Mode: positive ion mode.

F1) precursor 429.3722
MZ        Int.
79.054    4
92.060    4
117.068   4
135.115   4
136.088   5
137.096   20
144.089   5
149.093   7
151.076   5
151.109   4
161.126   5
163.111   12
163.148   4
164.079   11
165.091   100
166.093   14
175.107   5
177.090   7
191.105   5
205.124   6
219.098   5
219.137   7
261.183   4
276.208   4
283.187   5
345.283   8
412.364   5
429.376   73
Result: Formula candidates: C29H49O2+, score 0.70. If C29H49O2+: fragment formulas: 261.183 C17H25O2+, 219.137 C14H19O2+, 191.105 C12H15O2+, 177.090 C11H13O2+, 165.091 C10H13O2+, 163.111 C11H15O+, 137.096 C9H13O+, 79.054 C6H7+. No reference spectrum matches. It comes off at 9.3 min.

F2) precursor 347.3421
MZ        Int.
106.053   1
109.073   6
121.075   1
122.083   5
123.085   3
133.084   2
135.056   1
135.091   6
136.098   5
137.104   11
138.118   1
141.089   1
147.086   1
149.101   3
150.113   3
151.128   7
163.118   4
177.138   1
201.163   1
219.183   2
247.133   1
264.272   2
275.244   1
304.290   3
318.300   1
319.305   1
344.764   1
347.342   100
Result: Fragments with one fitting formula: 135.091 C8H11N2+, 121.075 C7H9N2+. No formula scored well. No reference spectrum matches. It comes off at 9.4 min.

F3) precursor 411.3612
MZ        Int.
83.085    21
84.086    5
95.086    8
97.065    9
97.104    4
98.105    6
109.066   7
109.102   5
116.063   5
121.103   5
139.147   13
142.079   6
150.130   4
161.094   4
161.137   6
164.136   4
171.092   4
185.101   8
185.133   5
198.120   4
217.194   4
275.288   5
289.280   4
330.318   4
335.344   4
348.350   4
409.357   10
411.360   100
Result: Best ion formula, uncertain: C29H47O+. It comes off at 9.4 min.

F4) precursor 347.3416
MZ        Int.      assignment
108.082   1
109.076   5         C6H9N2+
121.076   3         C7H9N2+
122.089   4
123.089   7
124.083   2
135.091   11        C8H11N2+
136.098   4         C8H12N2+•
137.107   10        C8H13N2+
138.112   4
147.089   1
149.105   2
150.114   1         C9H14N2+•
151.126   6
152.133   1
161.101   1
163.092   2
177.138   1         C11H17N2+
205.111   1
206.168   2
219.180   1
220.190   1
261.231   2         C17H29N2+
318.302   4         C21H38N2+•
330.314   1         C23H40N+
332.322   2
345.323   1
347.342   100       precursor
Result: Best ion formula, uncertain: C23H43N2+. (p = 0.90). It comes off at 9.4 min.

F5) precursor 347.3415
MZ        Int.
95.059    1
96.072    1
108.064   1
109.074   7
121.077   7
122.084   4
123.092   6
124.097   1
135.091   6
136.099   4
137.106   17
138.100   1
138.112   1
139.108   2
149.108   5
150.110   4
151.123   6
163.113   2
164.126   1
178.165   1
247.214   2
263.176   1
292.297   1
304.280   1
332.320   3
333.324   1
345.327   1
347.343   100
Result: Fragments with one fitting formula: 137.106 C8H13N2+, 135.091 C8H11N2+, 95.059 C5H7N2+. No formula scored well. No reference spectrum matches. It comes off at 9.4 min.

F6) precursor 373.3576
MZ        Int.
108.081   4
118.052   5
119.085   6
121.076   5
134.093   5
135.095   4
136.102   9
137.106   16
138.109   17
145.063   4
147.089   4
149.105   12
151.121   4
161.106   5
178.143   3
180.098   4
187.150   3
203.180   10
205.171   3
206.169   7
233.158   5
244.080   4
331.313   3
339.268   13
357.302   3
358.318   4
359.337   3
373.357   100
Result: Fragments with one fitting formula: 161.106 C10H13N2+, 137.106 C8H13N2+, 119.085 C9H11+. No formula scored well. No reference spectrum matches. It comes off at 9.4 min.

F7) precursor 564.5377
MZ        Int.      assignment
93.067    6
105.070   8         C8H9+
121.101   6         C9H13+
154.118   5
181.082   4
237.161   5
254.290   9
262.251   71        C18H32N+
264.264   15
265.273   5
266.281   20
280.264   16
282.280   22
284.295   35        C18H38NO+
285.307   6
300.284   5
302.324   5
526.497   6
528.520   5
534.410   5
544.503   8
545.513   9
546.523   100       C36H68NO2+
547.530   27
548.520   6
548.543   8
562.565   10
564.539   23        precursor
Result: Best ion formula, uncertain: C36H70NO3+. This scan alone may not settle the call. (p = 0.57). It comes off at 9.4 min.

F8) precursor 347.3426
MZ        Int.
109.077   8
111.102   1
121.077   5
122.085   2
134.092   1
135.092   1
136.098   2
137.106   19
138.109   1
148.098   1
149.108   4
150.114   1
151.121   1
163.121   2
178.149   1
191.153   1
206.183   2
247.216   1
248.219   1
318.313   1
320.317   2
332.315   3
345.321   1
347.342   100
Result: Best ion formula, uncertain: C23H43N2+. This scan alone may not settle the call. It comes off at 9.4 min.

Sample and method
Sample origin: Homo sapiens
MS platform: maXis
Study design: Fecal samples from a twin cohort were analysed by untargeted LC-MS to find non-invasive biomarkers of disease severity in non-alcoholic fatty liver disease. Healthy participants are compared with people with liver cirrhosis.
Sample: material: feces; extract: methanol-water (1:1); method: reverse phase C18, ESI positive, maXis II; clinical group: healthy
Dataset: twin study
Accession: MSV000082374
